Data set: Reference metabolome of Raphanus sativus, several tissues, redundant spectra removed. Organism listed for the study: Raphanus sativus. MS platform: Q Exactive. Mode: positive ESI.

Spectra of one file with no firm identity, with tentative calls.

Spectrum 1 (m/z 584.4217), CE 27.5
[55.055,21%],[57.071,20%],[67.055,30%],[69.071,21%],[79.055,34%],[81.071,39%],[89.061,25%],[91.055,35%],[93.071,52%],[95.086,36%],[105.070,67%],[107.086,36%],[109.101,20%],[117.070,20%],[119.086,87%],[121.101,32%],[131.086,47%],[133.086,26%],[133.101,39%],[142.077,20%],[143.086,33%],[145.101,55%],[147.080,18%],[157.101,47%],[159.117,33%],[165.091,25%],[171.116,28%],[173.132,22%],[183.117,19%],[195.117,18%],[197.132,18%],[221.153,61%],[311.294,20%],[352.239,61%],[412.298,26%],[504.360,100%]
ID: Fragments with one fitting formula: 173.132 C13H17+, 159.117 C12H15+, 157.101 C12H13+, 147.080 C10H11O+, 145.101 C11H13+, 143.086 C11H11+, 133.101 C10H13+, 133.086 C6H13O3+, 131.086 C10H11+, 121.101 C9H13+, 119.086 C9H11+, 117.070 C9H9+, 109.101 C8H13+, 107.086 C8H11+, 105.070 C8H9+, 95.086 C7H11+, 93.071 C7H9+, 91.055 C7H7+, 81.071 C6H9+. Commonly read as 133.086 (polyethylene glycol unit), 91.055 (benzyl or tropylium), though other structures fit. No formula scored well. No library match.

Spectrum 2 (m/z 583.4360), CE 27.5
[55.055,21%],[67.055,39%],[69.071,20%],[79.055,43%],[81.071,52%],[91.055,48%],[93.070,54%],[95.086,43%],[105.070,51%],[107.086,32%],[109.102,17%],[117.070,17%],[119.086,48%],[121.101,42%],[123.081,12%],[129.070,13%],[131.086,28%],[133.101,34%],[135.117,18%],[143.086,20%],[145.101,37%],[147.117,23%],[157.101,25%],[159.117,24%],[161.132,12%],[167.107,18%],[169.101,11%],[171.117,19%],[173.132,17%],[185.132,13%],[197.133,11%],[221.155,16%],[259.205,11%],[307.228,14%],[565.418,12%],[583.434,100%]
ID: Tentative formulas, best first: C37H59O5+ (score 0.85, explains 81%). Under C37H59O5+: assigned ions: 307.228 C19H31O3+, 259.205 C18H27O+, 221.155 C14H21O2+, 197.133 C15H17+, 185.132 C14H17+, 173.132 C13H17+, 171.117 C13H15+, 169.101 C13H13+, 167.107 C10H15O2+, 161.132 C12H17+, 159.117 C12H15+, 157.101 C12H13+, 147.117 C11H15+, 145.101 C11H13+, 143.086 C11H11+, 135.117 C10H15+, 133.101 C10H13+, 131.086 C10H11+, 129.070 C10H9+, 123.081 C8H11O+, 121.101 C9H13+, 119.086 C9H11+, 117.070 C9H9+, 109.102 C8H13+, 107.086 C8H11+, 105.070 C8H9+, 95.086 C7H11+, 93.070 C7H9+, 91.055 C7H7+, 81.071 C6H9+, 79.055 C6H7+, 69.071 C5H9+, 67.055 C5H7+, 55.055 C4H7+. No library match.

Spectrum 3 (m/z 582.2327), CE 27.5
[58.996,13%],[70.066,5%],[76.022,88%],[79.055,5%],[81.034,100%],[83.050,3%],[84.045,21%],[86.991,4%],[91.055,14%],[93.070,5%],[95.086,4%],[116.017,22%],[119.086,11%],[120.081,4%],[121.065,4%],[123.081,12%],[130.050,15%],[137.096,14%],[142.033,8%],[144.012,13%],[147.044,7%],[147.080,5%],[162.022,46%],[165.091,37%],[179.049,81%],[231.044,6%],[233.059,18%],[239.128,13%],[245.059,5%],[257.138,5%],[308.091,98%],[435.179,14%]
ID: Fragments with one fitting formula: 147.080 C10H11O+, 137.096 C9H13O+, 130.050 C5H8NO3+, 123.081 C8H11O+, 119.086 C9H11+, 91.055 C7H7+. No formula scored well. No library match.

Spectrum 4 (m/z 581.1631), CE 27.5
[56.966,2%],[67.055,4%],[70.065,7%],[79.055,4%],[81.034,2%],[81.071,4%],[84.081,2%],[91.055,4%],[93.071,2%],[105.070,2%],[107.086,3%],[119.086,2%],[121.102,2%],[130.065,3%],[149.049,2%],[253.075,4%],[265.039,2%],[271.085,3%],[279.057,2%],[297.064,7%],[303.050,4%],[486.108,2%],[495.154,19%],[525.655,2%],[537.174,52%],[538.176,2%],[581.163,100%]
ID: Neutral losses: CO2 to 537.174. Fragments with one fitting formula: 130.065 C9H8N+, 107.086 C8H11+, 91.055 C7H7+. No formula scored well. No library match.

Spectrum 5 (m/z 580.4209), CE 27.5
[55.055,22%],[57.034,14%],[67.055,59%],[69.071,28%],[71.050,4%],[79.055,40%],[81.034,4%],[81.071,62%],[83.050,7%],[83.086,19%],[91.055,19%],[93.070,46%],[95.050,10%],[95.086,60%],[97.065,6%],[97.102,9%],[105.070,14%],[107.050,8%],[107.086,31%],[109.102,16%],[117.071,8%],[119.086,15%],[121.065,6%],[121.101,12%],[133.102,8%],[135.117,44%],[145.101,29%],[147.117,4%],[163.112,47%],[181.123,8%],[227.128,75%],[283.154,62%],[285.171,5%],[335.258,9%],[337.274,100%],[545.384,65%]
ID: Tentative composition C33H58NO7+.
Assigned peaks: 55.055 = C4H7+; 57.034 = C3H5O+; 67.055 = C5H7+; 69.071 = C5H9+; 71.050 = C4H7O+; 79.055 = C6H7+; 81.034 = C5H5O+; 81.071 = C6H9+; 83.050 = C5H7O+; 83.086 = C6H11+; 91.055 = C7H7+; 93.070 = C7H9+; 95.050 = C6H7O+; 95.086 = C7H11+; 97.065 = C6H9O+; 97.102 = C7H13+; 105.070 = C8H9+; 107.050 = C7H7O+; 107.086 = C8H11+; 109.102 = C8H13+; 117.071 = C9H9+; 119.086 = C9H11+; 121.065 = C8H9O+; 121.101 = C9H13+; 133.102 = C10H13+; 135.117 = C10H15+; 145.101 = C11H13+; 147.117 = C11H15+; 163.112 = C11H15O+; 181.123 = C11H17O2+; 227.128 = C12H19O4+; 283.154 = C15H23O5+; 285.171 = C15H25O5+; 335.258 = C21H35O3+; 337.274 = C21H37O3+; 545.384 = C33H53O6+ loss of H2O + NH3

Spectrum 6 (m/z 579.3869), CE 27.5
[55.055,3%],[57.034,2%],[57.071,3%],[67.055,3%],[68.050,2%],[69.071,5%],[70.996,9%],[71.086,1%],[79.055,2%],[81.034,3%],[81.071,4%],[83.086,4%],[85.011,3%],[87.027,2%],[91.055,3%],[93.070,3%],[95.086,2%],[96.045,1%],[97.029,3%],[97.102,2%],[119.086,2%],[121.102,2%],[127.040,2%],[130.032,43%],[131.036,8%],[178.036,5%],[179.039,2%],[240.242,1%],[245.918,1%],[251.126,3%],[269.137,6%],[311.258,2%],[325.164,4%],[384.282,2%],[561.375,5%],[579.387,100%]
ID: Fragments with one fitting formula: 127.040 C6H7O3+, 97.029 C5H5O2+, 93.070 C7H9+. No formula scored well. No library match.

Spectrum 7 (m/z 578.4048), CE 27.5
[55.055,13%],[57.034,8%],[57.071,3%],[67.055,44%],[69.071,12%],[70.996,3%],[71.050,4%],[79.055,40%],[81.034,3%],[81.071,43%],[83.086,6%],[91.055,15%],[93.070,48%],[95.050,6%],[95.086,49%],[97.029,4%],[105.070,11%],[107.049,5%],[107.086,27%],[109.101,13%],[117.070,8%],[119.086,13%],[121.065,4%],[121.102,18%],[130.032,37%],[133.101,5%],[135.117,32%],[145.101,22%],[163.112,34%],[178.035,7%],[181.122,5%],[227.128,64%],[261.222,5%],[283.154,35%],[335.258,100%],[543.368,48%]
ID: Ion C33H56NO7+, likely [M+NH4]+ of C33H52O7; structure open. Confidence 0.98.
Assigned peaks: 55.055 = C4H7+; 57.034 = C3H5O+; 67.055 = C5H7+; 69.071 = C5H9+; 71.050 = C4H7O+; 79.055 = C6H7+; 81.071 = C6H9+; 83.086 = C6H11+; 91.055 = C7H7+; 93.070 = C7H9+; 95.050 = C6H7O+; 95.086 = C7H11+; 105.070 = C8H9+; 107.049 = C7H7O+; 107.086 = C8H11+; 109.101 = C8H13+; 117.070 = C9H9+; 119.086 = C9H11+; 121.102 = C9H13+; 133.101 = C10H13+; 135.117 = C10H15+; 145.101 = C11H13+; 163.112 = C11H15O+; 178.035 = C5H8NO6+; 181.122 = C11H17O2+; 227.128 = C12H19O4+; 261.222 = C18H29O+; 283.154 = C15H23O5+; 543.368 = C33H51O6+ loss of H2O + NH3

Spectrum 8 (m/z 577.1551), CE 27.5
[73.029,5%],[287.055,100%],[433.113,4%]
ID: Ion C27H29O14+, likely [M+H]+ of C27H28O14; structure open. Likely class: Flavonoids. Confidence 0.88.
Assigned peaks: 73.029 = C3H5O2+; 287.055 = C15H11O6+; 433.113 = C21H21O10+

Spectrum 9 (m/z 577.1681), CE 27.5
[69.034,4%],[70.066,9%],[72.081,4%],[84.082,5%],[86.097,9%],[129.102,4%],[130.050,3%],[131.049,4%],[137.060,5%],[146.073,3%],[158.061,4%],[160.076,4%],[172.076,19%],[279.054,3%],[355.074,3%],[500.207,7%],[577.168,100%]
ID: Fragments with one fitting formula: 130.050 C5H8NO3+, 129.102 C6H13N2O+, 86.097 C5H12N+. Commonly read as 86.097 (leucine or isoleucine immonium), though other structures fit. No formula scored well. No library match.

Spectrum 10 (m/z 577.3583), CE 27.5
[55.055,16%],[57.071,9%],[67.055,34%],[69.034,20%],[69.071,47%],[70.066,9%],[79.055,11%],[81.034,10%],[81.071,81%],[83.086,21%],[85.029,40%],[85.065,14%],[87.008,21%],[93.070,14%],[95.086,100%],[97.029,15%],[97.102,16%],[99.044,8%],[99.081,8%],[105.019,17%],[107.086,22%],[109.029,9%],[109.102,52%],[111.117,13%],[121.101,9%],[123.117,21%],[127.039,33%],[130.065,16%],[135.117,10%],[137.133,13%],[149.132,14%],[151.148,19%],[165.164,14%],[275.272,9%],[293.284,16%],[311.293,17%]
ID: Fragments with one fitting formula: 165.164 C12H21+, 151.148 C11H19+, 149.132 C11H17+, 137.133 C10H17+, 130.065 C9H8N+, 127.039 C6H7O3+, 123.117 C9H15+, 121.101 C9H13+, 111.117 C8H15+, 109.102 C8H13+, 109.029 C6H5O2+, 107.086 C8H11+, 105.019 C3H5O4+, 99.081 C6H11O+, 99.044 C5H7O2+, 97.102 C7H13+, 97.029 C5H5O2+, 95.086 C7H11+, 93.070 C7H9+, 87.008 C3H3O3+, 85.065 C5H9O+, 83.086 C6H11+, 81.034 C5H5O+, 79.055 C6H7+. Commonly read as 130.065 (indole methylene), though other structures fit. No formula scored well. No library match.

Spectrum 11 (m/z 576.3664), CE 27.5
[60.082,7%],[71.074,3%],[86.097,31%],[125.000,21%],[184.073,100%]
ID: Tentatively the lipid PC 21:1;O (C29H56NO9P, [M+H-H2O]+). Confidence 0.70.
Assigned peaks: 60.082 = C3H10N+; 86.097 = C5H12N+; 125.000 = C2H6O4P+; 184.073 = C5H15NO4P+

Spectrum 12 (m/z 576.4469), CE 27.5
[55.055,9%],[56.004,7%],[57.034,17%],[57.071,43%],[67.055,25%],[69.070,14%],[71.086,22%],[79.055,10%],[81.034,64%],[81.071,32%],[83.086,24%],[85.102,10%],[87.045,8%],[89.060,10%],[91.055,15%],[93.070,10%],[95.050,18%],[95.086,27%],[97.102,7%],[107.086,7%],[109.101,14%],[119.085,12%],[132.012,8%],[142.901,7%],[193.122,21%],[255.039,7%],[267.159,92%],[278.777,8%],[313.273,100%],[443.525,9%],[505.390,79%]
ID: The ion is C31H62NO8+. Confidence 0.98.
Assigned peaks: 55.055 = C4H7+; 57.034 = C3H5O+; 57.071 = C4H9+; 67.055 = C5H7+; 69.070 = C5H9+; 71.086 = C5H11+; 79.055 = C6H7+; 81.034 = C5H5O+; 81.071 = C6H9+; 83.086 = C6H11+; 85.102 = C6H13+; 87.045 = C4H7O2+; 91.055 = C7H7+; 93.070 = C7H9+; 95.050 = C6H7O+; 95.086 = C7H11+; 97.102 = C7H13+; 107.086 = C8H11+; 109.101 = C8H13+; 119.085 = C9H11+; 193.122 = C12H17O2+; 267.159 = C15H23O4+; 505.390 = C31H53O5+ loss of H9NO3

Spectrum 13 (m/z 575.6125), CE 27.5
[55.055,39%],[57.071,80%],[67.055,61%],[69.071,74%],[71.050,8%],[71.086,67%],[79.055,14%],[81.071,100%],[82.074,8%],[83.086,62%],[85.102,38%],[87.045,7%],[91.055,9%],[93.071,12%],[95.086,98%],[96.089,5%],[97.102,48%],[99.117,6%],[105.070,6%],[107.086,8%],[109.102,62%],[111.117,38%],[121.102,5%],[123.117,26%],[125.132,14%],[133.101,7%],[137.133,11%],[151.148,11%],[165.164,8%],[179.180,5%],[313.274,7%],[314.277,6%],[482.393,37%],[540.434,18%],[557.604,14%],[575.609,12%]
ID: Tentative composition C40H79O+. Confidence 0.81.
Assigned peaks: 55.055 = C4H7+; 57.071 = C4H9+; 67.055 = C5H7+; 69.071 = C5H9+; 71.050 = C4H7O+; 71.086 = C5H11+; 79.055 = C6H7+; 81.071 = C6H9+; 83.086 = C6H11+; 85.102 = C6H13+; 93.071 = C7H9+; 95.086 = C7H11+; 97.102 = C7H13+; 99.117 = C7H15+; 107.086 = C8H11+; 109.102 = C8H13+; 111.117 = C8H15+; 121.102 = C9H13+; 123.117 = C9H15+; 125.132 = C9H17+; 137.133 = C10H17+; 151.148 = C11H19+; 165.164 = C12H21+; 179.180 = C13H23+; 557.604 = C40H77+ loss of H2O; 575.609 = C40H79O+ (precursor)

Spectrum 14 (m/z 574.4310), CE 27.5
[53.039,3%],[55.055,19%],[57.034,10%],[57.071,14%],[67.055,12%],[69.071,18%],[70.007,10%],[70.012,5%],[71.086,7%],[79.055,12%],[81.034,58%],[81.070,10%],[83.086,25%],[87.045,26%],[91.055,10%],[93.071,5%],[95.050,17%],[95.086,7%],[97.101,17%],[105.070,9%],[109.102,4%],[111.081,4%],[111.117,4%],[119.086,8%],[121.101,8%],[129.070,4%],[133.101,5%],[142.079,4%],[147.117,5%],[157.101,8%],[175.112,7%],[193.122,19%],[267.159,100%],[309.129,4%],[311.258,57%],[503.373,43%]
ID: Tentative composition C31H60NO8+.
Assigned peaks: 55.055 = C4H7+; 57.034 = C3H5O+; 57.071 = C4H9+; 67.055 = C5H7+; 69.071 = C5H9+; 71.086 = C5H11+; 79.055 = C6H7+; 81.034 = C5H5O+; 81.070 = C6H9+; 83.086 = C6H11+; 87.045 = C4H7O2+; 91.055 = C7H7+; 93.071 = C7H9+; 95.050 = C6H7O+; 95.086 = C7H11+; 97.101 = C7H13+; 105.070 = C8H9+; 111.081 = C7H11O+; 111.117 = C8H15+; 119.086 = C9H11+; 121.101 = C9H13+; 129.070 = C10H9+; 133.101 = C10H13+; 147.117 = C11H15+; 157.101 = C12H13+; 175.112 = C12H15O+; 193.122 = C12H17O2+; 267.159 = C15H23O4+

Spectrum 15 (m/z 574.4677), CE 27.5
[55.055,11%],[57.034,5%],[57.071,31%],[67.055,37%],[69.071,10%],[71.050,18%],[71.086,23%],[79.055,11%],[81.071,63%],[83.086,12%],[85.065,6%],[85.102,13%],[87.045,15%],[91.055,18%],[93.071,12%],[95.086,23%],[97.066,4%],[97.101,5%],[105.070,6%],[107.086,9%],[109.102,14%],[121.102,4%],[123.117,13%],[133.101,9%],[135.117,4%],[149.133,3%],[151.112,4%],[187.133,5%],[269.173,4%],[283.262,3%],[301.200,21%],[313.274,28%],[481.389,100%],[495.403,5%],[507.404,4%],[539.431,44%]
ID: Tentative composition C32H64NO7+.
Assigned peaks: 55.055 = C4H7+; 57.034 = C3H5O+; 57.071 = C4H9+; 67.055 = C5H7+; 69.071 = C5H9+; 71.050 = C4H7O+; 71.086 = C5H11+; 79.055 = C6H7+; 81.071 = C6H9+; 83.086 = C6H11+; 85.065 = C5H9O+; 85.102 = C6H13+; 87.045 = C4H7O2+; 91.055 = C7H7+; 93.071 = C7H9+; 95.086 = C7H11+; 97.101 = C7H13+; 105.070 = C8H9+; 107.086 = C8H11+; 109.102 = C8H13+; 121.102 = C9H13+; 123.117 = C9H15+; 133.101 = C10H13+; 151.112 = C10H15O+; 187.133 = C10H19O3+; 313.274 = C19H37O3+; 481.389 = C29H53O5+ loss of C3H11NO2; 539.431 = C32H59O6+ loss of H2O + NH3

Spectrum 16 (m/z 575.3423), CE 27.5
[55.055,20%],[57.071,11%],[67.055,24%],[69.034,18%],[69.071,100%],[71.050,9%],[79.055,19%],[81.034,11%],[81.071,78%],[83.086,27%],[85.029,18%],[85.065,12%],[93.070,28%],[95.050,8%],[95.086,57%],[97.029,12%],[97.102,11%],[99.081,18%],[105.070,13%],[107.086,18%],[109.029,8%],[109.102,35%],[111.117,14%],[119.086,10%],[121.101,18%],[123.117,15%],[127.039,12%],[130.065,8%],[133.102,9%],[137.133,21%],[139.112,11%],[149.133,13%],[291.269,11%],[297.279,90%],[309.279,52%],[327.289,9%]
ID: Ion C29H51O11+, likely [M+H]+ of C29H50O11; structure open. Confidence 0.85.
Assigned peaks: 55.055 = C4H7+; 57.071 = C4H9+; 67.055 = C5H7+; 69.034 = C4H5O+; 69.071 = C5H9+; 71.050 = C4H7O+; 79.055 = C6H7+; 81.034 = C5H5O+; 81.071 = C6H9+; 83.086 = C6H11+; 85.029 = C4H5O2+; 85.065 = C5H9O+; 93.070 = C7H9+; 95.050 = C6H7O+; 95.086 = C7H11+; 97.029 = C5H5O2+; 97.102 = C7H13+; 99.081 = C6H11O+; 105.070 = C8H9+; 107.086 = C8H11+; 109.029 = C6H5O2+; 109.102 = C8H13+; 111.117 = C8H15+; 119.086 = C9H11+; 121.101 = C9H13+; 123.117 = C9H15+; 127.039 = C6H7O3+; 133.102 = C10H13+; 137.133 = C10H17+; 139.112 = C9H15O+; 149.133 = C11H17+; 291.269 = C20H35O+; 297.279 = C19H37O2+; 309.279 = C20H37O2+; 327.289 = C20H39O3+
